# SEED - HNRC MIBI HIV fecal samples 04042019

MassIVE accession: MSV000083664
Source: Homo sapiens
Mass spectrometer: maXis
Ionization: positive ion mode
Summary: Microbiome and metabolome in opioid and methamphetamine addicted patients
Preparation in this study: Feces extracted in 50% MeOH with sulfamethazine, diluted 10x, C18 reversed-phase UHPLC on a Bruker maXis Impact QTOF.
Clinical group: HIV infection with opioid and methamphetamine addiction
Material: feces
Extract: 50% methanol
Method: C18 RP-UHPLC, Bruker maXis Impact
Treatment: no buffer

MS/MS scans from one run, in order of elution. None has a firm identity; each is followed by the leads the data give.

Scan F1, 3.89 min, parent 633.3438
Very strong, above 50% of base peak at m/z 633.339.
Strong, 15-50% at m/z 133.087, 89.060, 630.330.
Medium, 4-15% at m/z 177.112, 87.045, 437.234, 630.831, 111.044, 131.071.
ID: Fragments with one fitting formula: 89.060 C4H9O2+, 87.045 C4H7O2+.

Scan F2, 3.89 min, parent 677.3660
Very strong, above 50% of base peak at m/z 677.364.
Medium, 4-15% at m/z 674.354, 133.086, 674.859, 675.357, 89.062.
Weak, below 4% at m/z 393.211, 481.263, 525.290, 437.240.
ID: Fragments with one fitting formula: 89.062 C4H9O2+.

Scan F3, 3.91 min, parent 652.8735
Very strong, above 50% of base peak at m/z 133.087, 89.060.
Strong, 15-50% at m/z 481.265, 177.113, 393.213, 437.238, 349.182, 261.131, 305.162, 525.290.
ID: Fragments with one fitting formula: 89.060 C4H9O2+.

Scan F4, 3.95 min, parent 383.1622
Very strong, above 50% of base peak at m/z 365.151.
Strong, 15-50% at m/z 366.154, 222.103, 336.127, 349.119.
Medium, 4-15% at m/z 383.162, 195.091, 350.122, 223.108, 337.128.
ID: Likely Cc1cc(C=CC#N)cc(CO)c1Nc1ccnc(Nc2ccc(C#N)cc2)n1 (C22H18N6O, [M+H]+).
Possible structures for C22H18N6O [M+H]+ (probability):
- Cc1cc(C=CC#N)cc(CO)c1Nc1ccnc(Nc2ccc(C#N)cc2)n1 76%
- something else 24%
Annotated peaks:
- 195.091: C13H11N2+ (C9H8N4O lost)
- 222.103: C14H12N3+ (C8H7N3O lost)
- 336.127: C21H14N5+ (CH5NO lost)
- 349.119: C21H13N6+ (CH6O lost)
- 365.151: C22H17N6+ (H2O lost)
- 383.162: C22H19N6O+ precursor

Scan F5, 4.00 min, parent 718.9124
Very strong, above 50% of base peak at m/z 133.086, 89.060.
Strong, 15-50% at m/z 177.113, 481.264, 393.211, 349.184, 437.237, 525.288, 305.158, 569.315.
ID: Fragments with one fitting formula: 89.060 C4H9O2+.

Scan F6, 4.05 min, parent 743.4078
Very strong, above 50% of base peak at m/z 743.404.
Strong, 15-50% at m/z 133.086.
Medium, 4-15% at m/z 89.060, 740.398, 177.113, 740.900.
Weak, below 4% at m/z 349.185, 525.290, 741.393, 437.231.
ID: Fragments with one fitting formula: 89.060 C4H9O2+.

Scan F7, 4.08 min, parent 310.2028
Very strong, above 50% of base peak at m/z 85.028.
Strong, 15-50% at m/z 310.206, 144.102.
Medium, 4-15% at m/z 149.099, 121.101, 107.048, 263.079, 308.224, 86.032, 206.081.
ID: Best ion formula, uncertain: C17H28NO4+.
Annotated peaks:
- 85.028: C4H5O2+
- 107.048: C7H7O+
- 121.101: C9H13+ (C8H15NO4 lost)
- 144.102: C7H14NO2+ (C10H14O2 lost)
- 310.206: C17H28NO4+ precursor

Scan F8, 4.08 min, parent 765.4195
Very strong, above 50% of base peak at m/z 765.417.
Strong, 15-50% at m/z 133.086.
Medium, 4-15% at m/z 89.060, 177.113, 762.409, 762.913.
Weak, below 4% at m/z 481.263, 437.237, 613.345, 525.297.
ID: Fragments with one fitting formula: 89.060 C4H9O2+.

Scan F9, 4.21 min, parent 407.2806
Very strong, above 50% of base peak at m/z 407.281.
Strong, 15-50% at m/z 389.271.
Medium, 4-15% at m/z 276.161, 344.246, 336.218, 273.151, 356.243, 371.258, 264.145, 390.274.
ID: Best ion formula, uncertain: C24H39O5+.

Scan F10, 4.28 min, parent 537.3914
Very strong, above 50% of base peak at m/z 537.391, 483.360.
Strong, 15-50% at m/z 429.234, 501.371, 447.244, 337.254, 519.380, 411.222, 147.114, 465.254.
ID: Ion C30H53N2O6+, likely [M+H]+ of C30H52N2O6; structure open.

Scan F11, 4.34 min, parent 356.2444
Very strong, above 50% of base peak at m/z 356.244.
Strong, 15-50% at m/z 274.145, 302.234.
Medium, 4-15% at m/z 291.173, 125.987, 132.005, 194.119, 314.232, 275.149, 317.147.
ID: Best ion formula, uncertain: C19H34NO5+. This scan alone may not settle the call.

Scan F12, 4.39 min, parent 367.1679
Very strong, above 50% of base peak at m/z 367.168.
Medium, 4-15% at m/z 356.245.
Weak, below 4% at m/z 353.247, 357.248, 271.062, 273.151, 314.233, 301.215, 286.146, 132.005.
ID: Composition C22H19N6+; not identified further. This scan alone may not settle the call.

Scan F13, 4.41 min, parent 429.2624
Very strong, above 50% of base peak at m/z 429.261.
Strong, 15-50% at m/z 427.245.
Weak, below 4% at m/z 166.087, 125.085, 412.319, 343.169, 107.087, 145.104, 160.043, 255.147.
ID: Composition C24H38NaO5+; not identified further. This scan alone may not settle the call.

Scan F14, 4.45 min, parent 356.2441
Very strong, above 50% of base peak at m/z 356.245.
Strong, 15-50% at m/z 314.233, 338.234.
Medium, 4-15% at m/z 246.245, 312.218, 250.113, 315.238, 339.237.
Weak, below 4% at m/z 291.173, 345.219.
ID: Ion C19H34NO5+, likely [M+H]+ of C19H33NO5; structure open. This scan alone may not settle the call.
Annotated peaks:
- 312.218: C17H30NO4+ (C2H4O lost)
- 314.233: C17H32NO4+ (C2H2O lost)
- 338.234: C19H32NO4+ (H2O lost)
- 356.245: C19H34NO5+ precursor

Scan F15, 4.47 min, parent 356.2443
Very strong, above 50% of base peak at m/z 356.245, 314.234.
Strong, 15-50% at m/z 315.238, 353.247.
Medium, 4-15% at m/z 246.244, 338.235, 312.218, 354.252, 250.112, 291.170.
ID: Ion C19H34NO5+, likely [M+H]+ of C19H33NO5; structure open. This scan alone may not settle the call.
Annotated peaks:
- 312.218: C17H30NO4+ (C2H4O lost)
- 314.234: C17H32NO4+ (C2H2O lost)
- 338.235: C19H32NO4+ (H2O lost)
- 356.245: C19H34NO5+ precursor

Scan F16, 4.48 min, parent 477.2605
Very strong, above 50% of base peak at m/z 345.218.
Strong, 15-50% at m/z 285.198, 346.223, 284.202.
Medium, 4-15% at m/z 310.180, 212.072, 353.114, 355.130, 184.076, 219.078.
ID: Ion C25H37N2O7+, likely [M+H]+ of C25H36N2O7; structure open.
Annotated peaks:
- 184.076: C12H10NO+
- 212.072: C13H10NO2+
- 219.078: C11H11N2O3+
- 284.202: C19H26NO+ (C6H11NO6 lost)
- 285.198: C18H25N2O+ (C7H12O6 lost)
- 310.180: C20H24NO2+ (C5H13NO5 lost)
- 345.218: C20H29N2O3+ (C5H8O4 lost)

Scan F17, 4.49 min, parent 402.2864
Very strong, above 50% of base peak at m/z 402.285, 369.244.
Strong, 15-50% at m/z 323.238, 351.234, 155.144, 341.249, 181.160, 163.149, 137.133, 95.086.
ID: Ion C21H40NO6+, likely [M+H]+ of C21H39NO6; structure open.

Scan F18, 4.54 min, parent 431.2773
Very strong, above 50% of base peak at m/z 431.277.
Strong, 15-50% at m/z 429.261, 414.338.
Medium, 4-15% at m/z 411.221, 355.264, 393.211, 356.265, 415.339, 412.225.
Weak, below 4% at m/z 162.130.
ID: Composition C24H40NaO5+; not identified further.

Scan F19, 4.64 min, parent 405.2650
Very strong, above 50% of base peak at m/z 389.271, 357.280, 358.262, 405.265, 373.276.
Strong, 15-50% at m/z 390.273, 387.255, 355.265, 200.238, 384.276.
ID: Composition C24H37O5+; not identified further. This scan alone may not settle the call.

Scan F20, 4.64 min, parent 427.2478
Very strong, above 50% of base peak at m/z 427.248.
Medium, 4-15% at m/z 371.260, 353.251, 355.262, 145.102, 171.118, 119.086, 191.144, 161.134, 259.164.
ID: Likely 3a-7,12-diketo-cholanic-acid, CC(CCC(=O)O)C1CCC2C3C(=O)CC4CC(O)CCC4(C)C3CC(=O)C12C or a close isomer (C24H36O5, [M+Na]+). Another ion of the same compound would help confirm this.
Annotated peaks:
- 119.086: C9H11+
- 145.102: C11H13+
- 161.134: C12H17+
- 171.118: C13H15+
- 191.144: C13H19O+
- 353.251: C24H33O2+ (H3NaO3 lost)
- 427.248: C24H36NaO5+ precursor

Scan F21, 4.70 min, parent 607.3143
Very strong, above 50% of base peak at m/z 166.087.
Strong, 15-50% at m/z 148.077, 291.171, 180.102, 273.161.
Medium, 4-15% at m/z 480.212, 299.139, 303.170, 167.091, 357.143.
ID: Ion C33H43N4O7+, likely [M+H]+ of C33H42N4O7; structure open.
Annotated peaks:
- 148.077: C9H10NO+
- 166.087: C9H12NO2+
- 180.102: C10H14NO2+
- 273.161: C16H21N2O2+
- 291.171: C16H23N2O3+
- 480.212: C26H30N3O6+ (C7H13NO lost)

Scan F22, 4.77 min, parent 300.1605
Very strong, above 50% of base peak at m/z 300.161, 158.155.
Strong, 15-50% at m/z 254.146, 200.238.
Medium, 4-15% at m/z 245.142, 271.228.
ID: Best ion formula, uncertain: C18H22NO3+. This scan alone may not settle the call.

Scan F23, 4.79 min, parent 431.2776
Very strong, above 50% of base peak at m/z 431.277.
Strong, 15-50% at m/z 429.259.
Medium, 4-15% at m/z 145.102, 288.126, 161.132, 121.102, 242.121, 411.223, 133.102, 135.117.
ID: Composition C24H40NaO5+; not identified further. Class: Steroids and steroid derivatives. This scan alone may not settle the call.
Annotated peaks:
- 121.102: C9H13+
- 133.102: C10H13+
- 135.117: C10H15+
- 145.102: C11H13+
- 431.277: C24H40NaO5+ precursor

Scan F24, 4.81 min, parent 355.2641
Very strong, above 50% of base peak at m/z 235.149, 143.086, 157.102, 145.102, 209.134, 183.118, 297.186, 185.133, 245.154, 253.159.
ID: Composition C24H35O2+; not identified further. May be an in-source fragment.
Annotated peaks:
- 143.086: C11H11+
- 145.102: C11H13+
- 157.102: C12H13+ (C12H22O2 lost)
- 183.118: C14H15+ (C10H20O2 lost)
- 185.133: C14H17+ (C10H18O2 lost)
- 209.134: C16H17+ (C8H18O2 lost)
- 245.154: C16H21O2+ (C8H14 lost)
- 253.159: C18H21O+ (C6H14O lost)
- 297.186: C20H25O2+ (C4H10 lost)

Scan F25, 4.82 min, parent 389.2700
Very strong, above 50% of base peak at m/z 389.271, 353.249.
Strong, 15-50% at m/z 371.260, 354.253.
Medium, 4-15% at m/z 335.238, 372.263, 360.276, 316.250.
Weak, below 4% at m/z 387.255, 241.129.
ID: Ion C24H37O4+, likely [M+H]+ of C24H36O4; structure open. Class: Steroids and steroid derivatives.
Annotated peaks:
- 335.238: C24H31O+ (3 H2O lost)
- 353.249: C24H33O2+ (2 H2O lost)
- 371.260: C24H35O3+ (H2O lost)
- 389.271: C24H37O4+ precursor

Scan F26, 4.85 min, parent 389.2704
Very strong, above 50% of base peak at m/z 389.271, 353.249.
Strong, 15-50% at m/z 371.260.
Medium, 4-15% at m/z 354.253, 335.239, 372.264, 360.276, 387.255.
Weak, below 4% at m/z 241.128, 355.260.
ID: Ion C24H37O4+, likely [M+H]+ of C24H36O4; structure open.
Annotated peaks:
- 335.239: C24H31O+ (3 H2O lost)
- 353.249: C24H33O2+ (2 H2O lost)
- 371.260: C24H35O3+ (H2O lost)
- 389.271: C24H37O4+ precursor

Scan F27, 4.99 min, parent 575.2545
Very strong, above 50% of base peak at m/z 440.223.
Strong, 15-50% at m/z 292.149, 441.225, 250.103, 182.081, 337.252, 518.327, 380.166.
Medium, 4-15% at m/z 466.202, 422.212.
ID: Tentatively para-Hydroxyatorvastatin, CC(C)c1c(C(=O)Nc2ccc(O)cc2)c(-c2ccccc2)c(-c2ccc(F)cc2)n1CCC(O)CC(O)CC(=O)O (C33H35FN2O6, [M+H]+).
Possible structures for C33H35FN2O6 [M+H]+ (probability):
- para-Hydroxyatorvastatin, CC(C)c1c(C(=O)Nc2ccc(O)cc2)c(-c2ccccc2)c(-c2ccc(F)cc2)n1CCC(O)CC(O)CC(=O)O 53%
- ortho-Hydroxyatorvastatin, CC(C)c1c(C(=O)Nc2ccccc2O)c(-c2ccccc2)c(-c2ccc(F)cc2)n1CCC(O)CC(O)CC(=O)O 12%
- something else 35%
Annotated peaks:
- 182.081: C9H12NO3+
- 250.103: C17H13FN+
- 292.149: C20H19FN+

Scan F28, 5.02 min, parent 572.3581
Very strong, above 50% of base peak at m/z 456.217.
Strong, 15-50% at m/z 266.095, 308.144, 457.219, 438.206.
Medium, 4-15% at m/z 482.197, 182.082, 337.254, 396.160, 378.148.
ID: Likely Tyr-CA, CC(CCC(=O)NC(Cc1ccc(O)cc1)C(=O)O)C1CCC2C3C(O)CC4CC(O)CCC4(C)C3CC(O)C12C or a close isomer (C33H49NO7, [M+H]+). This scan alone may not settle the call.
Annotated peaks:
- 182.082: C9H12NO3+
- 308.144: C23H18N+
- 337.254: C24H33O+

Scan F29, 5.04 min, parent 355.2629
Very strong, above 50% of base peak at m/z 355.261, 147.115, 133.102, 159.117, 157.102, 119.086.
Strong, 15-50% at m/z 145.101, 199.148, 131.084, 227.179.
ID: Best ion formula, uncertain: C24H35O2+.
Annotated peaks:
- 119.086: C9H11+
- 131.084: C10H11+
- 133.102: C10H13+
- 145.101: C11H13+
- 157.102: C12H13+ (C12H22O2 lost)
- 159.117: C12H15+ (C12H20O2 lost)
- 199.148: C15H19+ (C9H16O2 lost)
- 227.179: C17H23+ (C7H12O2 lost)
- 355.261: C24H35O2+ precursor

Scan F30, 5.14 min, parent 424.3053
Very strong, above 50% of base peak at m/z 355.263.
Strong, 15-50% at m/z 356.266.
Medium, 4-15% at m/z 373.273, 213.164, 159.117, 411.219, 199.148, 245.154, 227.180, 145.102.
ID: Best ion formula, uncertain: C24H42NO5+.

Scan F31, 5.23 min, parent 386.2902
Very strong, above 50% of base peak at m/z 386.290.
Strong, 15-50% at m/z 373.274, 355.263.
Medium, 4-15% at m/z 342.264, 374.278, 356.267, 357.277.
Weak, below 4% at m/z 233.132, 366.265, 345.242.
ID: Composition C21H40NO5+; not identified further. This scan alone may not settle the call.

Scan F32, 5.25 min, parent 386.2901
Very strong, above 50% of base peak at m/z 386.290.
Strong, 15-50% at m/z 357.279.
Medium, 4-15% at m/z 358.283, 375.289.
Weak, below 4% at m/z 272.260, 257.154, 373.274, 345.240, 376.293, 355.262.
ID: Composition C21H40NO5+; not identified further. This scan alone may not settle the call.

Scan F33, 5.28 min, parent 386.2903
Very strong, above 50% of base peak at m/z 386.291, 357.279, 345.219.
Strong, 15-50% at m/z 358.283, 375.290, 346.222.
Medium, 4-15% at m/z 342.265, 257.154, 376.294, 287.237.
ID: Composition C21H40NO5+; not identified further. This scan alone may not settle the call. Much of the strong signal is not assigned to this ion.

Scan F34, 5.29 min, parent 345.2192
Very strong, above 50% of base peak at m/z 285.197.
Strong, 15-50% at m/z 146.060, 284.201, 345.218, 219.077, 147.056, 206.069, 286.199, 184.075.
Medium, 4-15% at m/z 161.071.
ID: Ion C20H29N2O3+, likely [M+H]+ of C20H28N2O3; structure open.
Annotated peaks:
- 146.060: C9H8NO+ (C11H21NO2 lost)
- 147.056: C8H7N2O+ (C12H22O2 lost)
- 161.071: C9H9N2O+ (C11H20O2 lost)
- 184.075: C12H10NO+ (C8H19NO2 lost)
- 219.077: C11H11N2O3+ (C9H18 lost)
- 284.201: C19H26NO+ (CH3NO2 lost)
- 285.197: C18H25N2O+ (C2H4O2 lost)
- 345.218: C20H29N2O3+ precursor
